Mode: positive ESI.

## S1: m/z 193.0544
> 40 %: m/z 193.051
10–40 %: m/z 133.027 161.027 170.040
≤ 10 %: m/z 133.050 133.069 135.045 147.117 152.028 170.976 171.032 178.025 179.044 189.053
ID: Losses from the precursor: CH4O to 161.027. RT = 2.1 min

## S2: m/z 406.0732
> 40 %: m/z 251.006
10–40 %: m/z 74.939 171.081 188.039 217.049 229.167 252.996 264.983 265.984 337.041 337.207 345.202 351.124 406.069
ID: Best ion formula, uncertain: C19H18Cl2N3O3+. Much of the strong signal is not assigned to this ion. RT = 6.9 min

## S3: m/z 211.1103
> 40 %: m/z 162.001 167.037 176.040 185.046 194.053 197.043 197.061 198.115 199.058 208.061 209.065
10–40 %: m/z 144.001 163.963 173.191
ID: Not annotated. RT = 7.8 min

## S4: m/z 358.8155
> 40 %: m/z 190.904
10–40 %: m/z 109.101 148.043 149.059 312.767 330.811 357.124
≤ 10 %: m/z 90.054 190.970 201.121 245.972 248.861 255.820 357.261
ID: Low-mass fragments fit 109.101 C8H13+, 90.054 C3H8NO2+. RT = 13.0 min

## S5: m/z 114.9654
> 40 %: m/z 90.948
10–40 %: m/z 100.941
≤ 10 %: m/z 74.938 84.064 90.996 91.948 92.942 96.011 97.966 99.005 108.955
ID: Reads as inorganic or metal-containing ion. RT = 15.0 min

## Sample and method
Sample origin: Citrus sinensis
Acquired on: maXis 4G
Preparation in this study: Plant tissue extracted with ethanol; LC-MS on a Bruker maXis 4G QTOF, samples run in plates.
Hlb disease rating: 3.5
Genotype: rootstock: Sour Orange
Strain: Parson Brown
Health: Sick
Material: Budwood
Dataset: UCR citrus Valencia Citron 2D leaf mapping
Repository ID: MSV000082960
